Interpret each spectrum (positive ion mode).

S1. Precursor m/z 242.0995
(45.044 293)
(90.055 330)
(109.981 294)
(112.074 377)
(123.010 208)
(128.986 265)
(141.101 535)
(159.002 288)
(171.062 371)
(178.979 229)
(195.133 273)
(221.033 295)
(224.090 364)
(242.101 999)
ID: Fragments with one fitting formula: 90.055 C3H8NO2+. No formula scored well. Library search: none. It comes off at 2.3 min.

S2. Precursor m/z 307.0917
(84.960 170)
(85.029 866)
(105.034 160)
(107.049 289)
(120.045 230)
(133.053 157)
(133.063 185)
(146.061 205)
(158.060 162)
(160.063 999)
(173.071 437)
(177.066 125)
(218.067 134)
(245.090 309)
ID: Candidate ion formulas, none certain: C14H15N2O6+, score 0.69. The first would be C14H14N2O6 as [M+H]+. If C14H15N2O6+: fragment formulas: 245.090 C13H13N2O3+, 177.066 C9H9N2O2+, 173.071 C10H9N2O+, 158.060 C10H8NO+, 146.061 C9H8NO+, 107.049 C7H7O+, 105.034 C7H5O+, 85.029 C4H5O2+. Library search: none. It comes off at 2.5 min.

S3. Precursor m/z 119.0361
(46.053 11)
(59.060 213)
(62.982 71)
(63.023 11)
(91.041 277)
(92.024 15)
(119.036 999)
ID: Losses from the precursor: CO to 91.041. Fragments with one fitting formula: 59.060 C2H7N2+. No formula scored well. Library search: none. It comes off at 2.5 min.

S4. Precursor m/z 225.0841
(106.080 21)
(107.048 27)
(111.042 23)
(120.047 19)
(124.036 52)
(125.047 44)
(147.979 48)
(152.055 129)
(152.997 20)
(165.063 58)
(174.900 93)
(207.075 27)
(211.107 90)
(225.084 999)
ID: Losses from the precursor: C2H4O2 to 165.063. No formula scored well. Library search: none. It comes off at 2.7 min.

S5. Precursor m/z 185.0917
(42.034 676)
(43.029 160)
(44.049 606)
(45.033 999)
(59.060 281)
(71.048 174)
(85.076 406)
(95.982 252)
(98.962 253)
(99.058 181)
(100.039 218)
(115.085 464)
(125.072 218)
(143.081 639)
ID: Ion C8H13N2O3+, likely [M+H]+ of C8H12N2O3; structure open. It comes off at 2.7 min.
Peak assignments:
  143.081: C6H11N2O2+ loss of C2H2O
  125.072: C6H9N2O+ loss of C2H4O2
  100.039: C4H6NO2+ loss of C4H7NO
  85.076: C4H9N2+
  59.060: C2H7N2+
  45.033: C2H5O+
  44.049: C2H6N+
  42.034: C2H4N+

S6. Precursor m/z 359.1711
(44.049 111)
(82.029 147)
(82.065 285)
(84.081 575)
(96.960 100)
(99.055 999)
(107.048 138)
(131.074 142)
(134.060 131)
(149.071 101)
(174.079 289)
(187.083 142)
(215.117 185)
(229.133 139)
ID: Fragments with one fitting formula: 99.055 C4H7N2O+, 84.081 C5H10N+, 82.065 C5H8N+, 82.029 C4H4NO+, 44.049 C2H6N+. Candidate ion formulas, none certain: C18H23N4O4+, score 0.42. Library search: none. It comes off at 2.9 min.

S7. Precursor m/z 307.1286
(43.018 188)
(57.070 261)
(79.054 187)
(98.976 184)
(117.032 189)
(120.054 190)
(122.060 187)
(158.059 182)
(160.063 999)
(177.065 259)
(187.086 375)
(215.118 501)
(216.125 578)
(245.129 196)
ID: Tentative composition C15H19N2O5+. It comes off at 3.0 min.
Peak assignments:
  245.129: C14H17N2O2+ loss of CH2O3
  216.125: C13H16N2O+•
  215.118: C13H15N2O+ loss of C2H4O4
  187.086: C11H11N2O+
  177.065: C9H9N2O2+
  160.063: C9H8N2O+•
  158.059: C10H8NO+
  122.060: C7H8NO+
  117.032: C8H5O+
  79.054: C6H7+
  57.070: C4H9+
  43.018: C2H3O+

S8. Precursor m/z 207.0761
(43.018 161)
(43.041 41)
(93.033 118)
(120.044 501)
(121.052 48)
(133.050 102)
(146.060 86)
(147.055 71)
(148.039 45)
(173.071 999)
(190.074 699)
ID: Ion C10H11N2O3+, likely [M+H]+ of C10H10N2O3; structure open. It comes off at 3.0 min.
Candidates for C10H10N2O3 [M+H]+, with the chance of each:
  mequidox, Cc1c(CO)[n+]([O-])c2ccccc2[n+]1[O-], p=0.27
  not listed, p=0.73
Peak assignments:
  190.074: C10H10N2O2+•
  148.039: C8H6NO2+ loss of C2H5NO
  147.055: C8H7N2O+ loss of C2H4O2
  146.060: C9H8NO+ loss of CH3NO2
  120.044: C7H6NO+ loss of C3H5NO2
  93.033: C6H5O+
  43.018: C2H3O+

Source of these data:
Sample origin: Aspergillus section Flavi
Mass spectrometer: Agilent Quadrupole Time-of-Flight LC/MS
Study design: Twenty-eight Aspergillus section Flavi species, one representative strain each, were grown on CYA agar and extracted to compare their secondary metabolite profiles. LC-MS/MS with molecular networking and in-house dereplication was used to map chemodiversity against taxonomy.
Medium: Czapek yeast agar (CYA)
Time: 7 days
Extract: isopropanol:ethyl acetate (1:3) with 1% formic acid
Material: agar culture plugs
Title: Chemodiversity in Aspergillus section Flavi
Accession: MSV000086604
